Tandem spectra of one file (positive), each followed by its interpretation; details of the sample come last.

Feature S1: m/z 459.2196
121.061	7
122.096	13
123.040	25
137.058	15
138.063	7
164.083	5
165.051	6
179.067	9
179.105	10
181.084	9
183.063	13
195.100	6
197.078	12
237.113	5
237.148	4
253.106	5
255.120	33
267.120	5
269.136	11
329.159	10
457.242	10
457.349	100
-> Probably not a sample metabolite as such: magnesium adduct ion, MgC16H38N3O8Cl+. Estimated probability 0.85. It comes off at 446 s.

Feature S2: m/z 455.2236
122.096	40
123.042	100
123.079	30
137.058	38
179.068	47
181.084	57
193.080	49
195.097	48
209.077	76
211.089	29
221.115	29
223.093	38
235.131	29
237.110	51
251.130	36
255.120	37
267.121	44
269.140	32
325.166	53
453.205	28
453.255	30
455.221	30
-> Ion formula probably C21H36NaO9+. This scan alone may not settle the call. Estimated probability 0.69. It comes off at 450 s.
Assigned peaks: 137.058: C8H9O2+; 179.068: C8H12NaO3+; 181.084: C8H14NaO3+; 223.093: C10H16NaO4+; 255.120: C11H20NaO5+; 269.140: C14H21O5+ (C7H15NaO4 lost); 325.166: C17H25O6+ (C4H11NaO3 lost); 455.221: precursor

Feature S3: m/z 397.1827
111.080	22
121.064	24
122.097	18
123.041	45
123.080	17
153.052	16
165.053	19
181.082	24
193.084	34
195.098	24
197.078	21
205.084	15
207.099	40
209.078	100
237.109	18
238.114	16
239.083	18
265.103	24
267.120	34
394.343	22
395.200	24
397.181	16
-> Ion formula probably C20H29O8+. This scan alone may not settle the call. Much of the strong signal is not assigned to this ion. It comes off at 451 s.

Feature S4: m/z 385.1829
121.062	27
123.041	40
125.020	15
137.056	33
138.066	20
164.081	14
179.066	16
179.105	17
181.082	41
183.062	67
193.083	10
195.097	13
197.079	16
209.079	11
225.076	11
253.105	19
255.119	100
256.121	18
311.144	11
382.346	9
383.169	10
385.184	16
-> Ion formula probably C17H30NaO8+. Estimated probability 0.60. It comes off at 462 s.
Assigned peaks: 121.062: C6H10NaO+; 125.020: C4H6NaO3+; 137.056: C6H10NaO2+; 179.066: C8H12NaO3+; 179.105: C9H16NaO2+; 181.082: C8H14NaO3+; 183.062: C7H12NaO4+; 193.083: C9H14NaO3+ (C8H16O5 lost); 253.105: C11H18NaO5+ (C6H12O3 lost); 255.119: C11H20NaO5+ (C6H10O3 lost); 311.144: C14H24NaO6+ (C3H6O2 lost); 385.184: precursor

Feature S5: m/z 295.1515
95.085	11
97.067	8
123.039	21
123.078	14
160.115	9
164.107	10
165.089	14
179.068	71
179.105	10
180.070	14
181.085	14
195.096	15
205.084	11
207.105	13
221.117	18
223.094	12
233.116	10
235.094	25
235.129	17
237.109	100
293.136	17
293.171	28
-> Ion formula probably C14H24NaO5+. Estimated probability 0.80. It comes off at 464 s.
Assigned peaks: 95.085: C7H11+; 165.089: C8H14NaO2+ (C6H10O3 lost); 179.068: C8H12NaO3+ (C6H12O2 lost); 181.085: C10H13O3+ (C4H11NaO2 lost); 221.117: C13H17O3+ (CH7NaO2 lost); 235.094: C11H16NaO4+ (C3H8O lost); 235.129: C12H20NaO3+ (C2H4O2 lost); 237.109: C11H18NaO4+ (C3H6O lost)
Possible structures for C14H24O5 [M+Na]+ (probability): 1,2-bis[(4S)-2,2-dimethyl-1,3-dioxolan-4-yl]but-3-en-2-ol, C=CC(O)(CC1COC(C)(C)O1)C1COC(C)(C)O1 15%; not listed 85%

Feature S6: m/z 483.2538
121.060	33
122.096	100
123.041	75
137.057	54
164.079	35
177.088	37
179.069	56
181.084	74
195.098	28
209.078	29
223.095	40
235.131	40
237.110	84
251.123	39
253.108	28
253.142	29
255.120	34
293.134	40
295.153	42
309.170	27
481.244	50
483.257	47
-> Ion formula probably C23H40NaO9+. This scan alone may not settle the call. Estimated probability 0.61. It comes off at 465 s.
Assigned peaks: 137.057: C6H10NaO2+; 177.088: C9H14NaO2+; 179.069: C10H11O3+; 181.084: C8H14NaO3+; 195.098: C9H16NaO3+; 251.123: C12H20NaO4+; 253.108: C13H17O5+; 293.134: C14H22NaO5+ (C9H18O4 lost); 309.170: C17H25O5+ (C6H15NaO4 lost); 483.257: precursor

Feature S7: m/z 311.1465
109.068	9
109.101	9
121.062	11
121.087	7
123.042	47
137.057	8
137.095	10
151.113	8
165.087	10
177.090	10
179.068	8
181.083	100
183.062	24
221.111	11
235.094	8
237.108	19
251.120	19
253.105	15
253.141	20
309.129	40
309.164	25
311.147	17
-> Ion formula probably C14H24NaO6+. The call may need more than this one scan. Estimated probability 0.62. It comes off at 471 s.
Assigned peaks: 109.101: C8H13+; 121.062: C6H10NaO+ (C8H14O5 lost); 137.057: C6H10NaO2+ (C8H14O4 lost); 137.095: C9H13O+ (C5H11NaO5 lost); 179.068: C8H12NaO3+ (C6H12O3 lost); 181.083: C8H14NaO3+ (C6H10O3 lost); 183.062: C7H12NaO4+ (C7H12O2 lost); 237.108: C11H18NaO4+ (C3H6O2 lost); 311.147: precursor

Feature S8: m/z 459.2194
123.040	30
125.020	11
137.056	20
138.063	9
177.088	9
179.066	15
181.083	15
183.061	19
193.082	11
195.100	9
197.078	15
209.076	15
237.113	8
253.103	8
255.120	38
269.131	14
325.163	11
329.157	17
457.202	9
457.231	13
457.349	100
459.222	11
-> Probably not a sample metabolite as such: magnesium adduct ion, MgC16H38N3O8Cl+. Estimated probability 0.85. It comes off at 480 s.

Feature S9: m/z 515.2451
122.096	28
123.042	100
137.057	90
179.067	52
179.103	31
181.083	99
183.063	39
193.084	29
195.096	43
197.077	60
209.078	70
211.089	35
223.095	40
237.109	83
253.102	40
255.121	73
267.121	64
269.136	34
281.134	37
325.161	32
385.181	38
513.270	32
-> Ion formula probably C23H40NaO11+. This scan alone may not settle the call. Estimated probability 0.74. It comes off at 480 s.
Assigned peaks: 137.057: C6H10NaO2+; 179.067: C8H12NaO3+; 179.103: C9H16NaO2+; 181.083: C8H14NaO3+; 183.063: C7H12NaO4+; 197.077: C8H14NaO4+; 237.109: C11H18NaO4+; 281.134: C13H22NaO5+; 325.161: C15H26NaO6+ (C8H14O5 lost); 385.181: C17H30NaO8+ (C6H10O3 lost)

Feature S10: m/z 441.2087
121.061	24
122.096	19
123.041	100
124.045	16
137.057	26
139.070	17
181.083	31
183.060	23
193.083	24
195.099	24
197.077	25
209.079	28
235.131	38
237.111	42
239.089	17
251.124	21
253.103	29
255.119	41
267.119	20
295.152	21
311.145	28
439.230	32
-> Likely formula C20H34O9 ([M+Na]+, ion C20H34NaO9+). This scan alone may not settle the call. Estimated probability 0.76. It comes off at 481 s.
Assigned peaks: 121.061: C6H10NaO+; 137.057: C6H10NaO2+; 181.083: C8H14NaO3+; 193.083: C9H14NaO3+; 195.099: C9H16NaO3+; 197.077: C8H14NaO4+; 239.089: C10H16NaO5+; 251.124: C12H20NaO4+ (C8H14O5 lost); 253.103: C11H18NaO5+ (C9H16O4 lost); 255.119: C11H20NaO5+ (C9H14O4 lost); 267.119: C12H20NaO5+ (C8H14O4 lost); 295.152: C14H24NaO5+ (C6H10O4 lost); 311.145: C14H24NaO6+ (C6H10O3 lost)

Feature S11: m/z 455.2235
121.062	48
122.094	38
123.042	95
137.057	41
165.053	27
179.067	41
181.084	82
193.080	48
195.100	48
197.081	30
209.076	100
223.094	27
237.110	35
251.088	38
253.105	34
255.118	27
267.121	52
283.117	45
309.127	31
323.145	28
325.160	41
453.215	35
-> Ion formula probably C21H36NaO9+. This scan alone may not settle the call. Estimated probability 0.79. It comes off at 481 s.
Assigned peaks: 121.062: C6H10NaO+; 137.057: C6H10NaO2+; 179.067: C8H12NaO3+; 181.084: C8H14NaO3+; 197.081: C10H13O4+; 223.094: C10H16NaO4+; 251.088: C11H16NaO5+; 255.118: C11H20NaO5+; 283.117: C14H19O6+ (C7H17NaO3 lost); 323.145: C15H24NaO6+ (C6H12O3 lost); 325.160: C15H26NaO6+ (C6H10O3 lost)

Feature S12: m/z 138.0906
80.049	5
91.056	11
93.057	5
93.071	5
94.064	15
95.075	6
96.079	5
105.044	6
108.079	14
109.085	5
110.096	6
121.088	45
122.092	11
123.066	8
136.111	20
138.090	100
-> Ion formula probably C8H12NO+. This scan alone may not settle the call. Estimated probability 0.87. It comes off at 482 s.
Assigned peaks: 80.049: C5H6N+ (C3H6O lost); 93.071: C7H9+ (CH3NO lost); 94.064: C6H8N+ (C2H4O lost); 110.096: C7H12N+ (CO lost); 138.090: precursor
Possible structures (probability): 2,4,6-Trimethylpyridine 1-oxide, Cc1cc(C)[n+]([O-])c(C)c1 as [M+H]+ 20%; 1-hydroxy-2,4,5-trimethylpyridin-1-ium, Cc1cc(C)[n+](O)cc1C as [M]+ 11%; 1-hydroxy-2,3,6-trimethylpyridin-1-ium, Cc1ccc(C)[n+](O)c1C as [M]+ 8%; 1-hydroxy-2,3,4-trimethylpyridin-1-ium, Cc1cc[n+](O)c(C)c1C as [M]+ 6%; 2,3,5-trimethyl-1-oxidopyridin-1-ium, Cc1cc(C)c(C)[n+]([O-])c1 as [M+H]+ 3%; not listed 52%

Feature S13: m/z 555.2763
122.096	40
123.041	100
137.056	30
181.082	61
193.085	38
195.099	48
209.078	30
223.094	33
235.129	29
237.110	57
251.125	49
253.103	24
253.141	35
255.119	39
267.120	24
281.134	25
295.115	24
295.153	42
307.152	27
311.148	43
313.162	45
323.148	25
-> Ion formula probably C26H44NaO11+. This scan alone may not settle the call. Estimated probability 0.61. It comes off at 483 s.
Assigned peaks: 137.056: C6H10NaO2+; 181.082: C8H14NaO3+; 193.085: C11H13O3+; 195.099: C9H16NaO3+; 223.094: C10H16NaO4+; 235.129: C12H20NaO3+; 253.103: C11H18NaO5+; 253.141: C12H22NaO4+; 255.119: C11H20NaO5+; 267.120: C12H20NaO5+

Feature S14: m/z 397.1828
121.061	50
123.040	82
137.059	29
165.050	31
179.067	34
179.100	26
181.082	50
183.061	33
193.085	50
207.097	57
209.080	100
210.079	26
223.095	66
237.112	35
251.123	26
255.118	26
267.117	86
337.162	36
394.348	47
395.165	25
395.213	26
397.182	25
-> Ion formula probably C20H29O8+. This scan alone may not settle the call. Much of the strong signal is not assigned to this ion. It comes off at 485 s.

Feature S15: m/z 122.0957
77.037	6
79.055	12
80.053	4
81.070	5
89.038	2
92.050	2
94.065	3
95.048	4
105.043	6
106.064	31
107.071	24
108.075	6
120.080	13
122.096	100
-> Likely formula C8H11N ([M+H]+, ion C8H12N+). It comes off at 496 s.

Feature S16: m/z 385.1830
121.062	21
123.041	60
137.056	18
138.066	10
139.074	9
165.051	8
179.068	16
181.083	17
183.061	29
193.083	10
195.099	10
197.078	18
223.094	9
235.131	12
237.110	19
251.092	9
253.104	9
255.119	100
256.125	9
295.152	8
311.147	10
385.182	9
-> Ion formula probably C17H30NaO8+. Estimated probability 0.60. It comes off at 496 s.
Assigned peaks: 121.062: C6H10NaO+; 137.056: C6H10NaO2+; 165.051: C7H10NaO3+; 179.068: C8H12NaO3+; 181.083: C8H14NaO3+; 193.083: C9H14NaO3+ (C8H16O5 lost); 195.099: C9H16NaO3+ (C8H14O5 lost); 197.078: C8H14NaO4+ (C9H16O4 lost); 223.094: C10H16NaO4+ (C7H14O4 lost); 237.110: C11H18NaO4+ (C6H12O4 lost); 253.104: C11H18NaO5+ (C6H12O3 lost); 255.119: C11H20NaO5+ (C6H10O3 lost); 385.182: precursor

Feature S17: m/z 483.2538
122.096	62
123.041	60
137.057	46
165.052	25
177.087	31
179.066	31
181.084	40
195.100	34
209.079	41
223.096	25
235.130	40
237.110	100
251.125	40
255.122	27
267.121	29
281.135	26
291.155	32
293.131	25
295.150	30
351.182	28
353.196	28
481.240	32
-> Ion formula probably C23H40NaO9+. This scan alone may not settle the call. Estimated probability 0.70. It comes off at 508 s.
Assigned peaks: 137.057: C6H10NaO2+; 165.052: C7H10NaO3+; 177.087: C9H14NaO2+; 195.100: C11H15O3+; 223.096: C12H15O4+; 235.130: C12H20NaO3+; 281.135: C13H22NaO5+; 291.155: C15H24NaO4+ (C8H16O5 lost); 295.150: C14H24NaO5+ (C9H16O4 lost); 353.196: C19H29O6+ (C4H11NaO3 lost)

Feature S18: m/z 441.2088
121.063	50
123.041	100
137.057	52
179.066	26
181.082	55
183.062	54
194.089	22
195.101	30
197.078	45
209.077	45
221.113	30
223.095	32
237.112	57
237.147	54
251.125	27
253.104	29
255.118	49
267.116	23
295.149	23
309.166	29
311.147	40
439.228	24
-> Likely formula C20H34O9 ([M+Na]+, ion C20H34NaO9+). This scan alone may not settle the call. Estimated probability 0.79. It comes off at 513 s.
Assigned peaks: 137.057: C6H10NaO2+; 179.066: C8H12NaO3+; 181.082: C8H14NaO3+; 183.062: C7H12NaO4+; 195.101: C11H15O3+; 197.078: C8H14NaO4+; 221.113: C11H18NaO3+; 237.112: C13H17O4+; 253.104: C11H18NaO5+ (C9H16O4 lost); 255.118: C11H20NaO5+ (C9H14O4 lost); 295.149: C14H24NaO5+ (C6H10O4 lost); 309.166: C15H26NaO5+ (C5H8O4 lost)

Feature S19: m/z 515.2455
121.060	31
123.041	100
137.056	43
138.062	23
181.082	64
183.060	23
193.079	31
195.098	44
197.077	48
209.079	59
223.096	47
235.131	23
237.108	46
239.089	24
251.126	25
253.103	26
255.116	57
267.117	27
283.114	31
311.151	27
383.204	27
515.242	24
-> Ion formula probably C23H40NaO11+. This scan alone may not settle the call. Estimated probability 0.63. It comes off at 525 s.
Assigned peaks: 181.082: C8H14NaO3+; 195.098: C9H16NaO3+; 197.077: C8H14NaO4+; 223.096: C12H15O4+; 237.108: C11H18NaO4+; 239.089: C10H16NaO5+; 267.117: C21H15+; 283.114: C12H20NaO6+; 383.204: C18H32NaO7+ (C5H8O4 lost); 515.242: precursor

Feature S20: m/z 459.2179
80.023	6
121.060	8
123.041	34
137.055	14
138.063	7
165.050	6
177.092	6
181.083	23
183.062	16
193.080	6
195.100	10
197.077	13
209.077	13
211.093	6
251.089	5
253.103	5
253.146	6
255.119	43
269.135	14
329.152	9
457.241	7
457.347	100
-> Probably not a sample metabolite as such: magnesium adduct ion, MgC16H38N3O8Cl+. Estimated probability 0.85. It comes off at 527 s.

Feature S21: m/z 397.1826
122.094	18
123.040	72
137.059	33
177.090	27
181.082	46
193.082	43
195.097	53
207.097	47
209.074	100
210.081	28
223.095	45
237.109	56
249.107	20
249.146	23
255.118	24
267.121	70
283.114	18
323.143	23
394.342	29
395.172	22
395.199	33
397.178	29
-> Ion formula probably C20H29O8+. This scan alone may not settle the call. Much of the strong signal is not assigned to this ion. It comes off at 528 s.

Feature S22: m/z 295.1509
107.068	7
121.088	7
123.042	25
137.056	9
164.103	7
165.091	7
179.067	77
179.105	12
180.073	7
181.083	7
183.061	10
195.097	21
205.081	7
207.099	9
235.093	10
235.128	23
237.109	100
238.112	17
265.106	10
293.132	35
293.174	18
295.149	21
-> Ion formula probably C14H24NaO5+. Estimated probability 0.80. It comes off at 543 s.
Assigned peaks: 137.056: C6H10NaO2+ (C8H14O3 lost); 165.091: C10H13O2+ (C4H11NaO3 lost); 179.067: C8H12NaO3+ (C6H12O2 lost); 181.083: C8H14NaO3+ (C6H10O2 lost); 195.097: C9H16NaO3+ (C5H8O2 lost); 207.099: C10H16NaO3+ (C4H8O2 lost); 235.093: C11H16NaO4+ (C3H8O lost); 237.109: C11H18NaO4+ (C3H6O lost); 295.149: precursor
Possible structures for C14H24O5 [M+Na]+ (probability): 1,2-bis[(4S)-2,2-dimethyl-1,3-dioxolan-4-yl]but-3-en-2-ol, C=CC(O)(CC1COC(C)(C)O1)C1COC(C)(C)O1 16%; not listed 84%

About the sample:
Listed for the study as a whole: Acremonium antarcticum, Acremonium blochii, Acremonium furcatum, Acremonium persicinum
MS platform: impact HD
Preparation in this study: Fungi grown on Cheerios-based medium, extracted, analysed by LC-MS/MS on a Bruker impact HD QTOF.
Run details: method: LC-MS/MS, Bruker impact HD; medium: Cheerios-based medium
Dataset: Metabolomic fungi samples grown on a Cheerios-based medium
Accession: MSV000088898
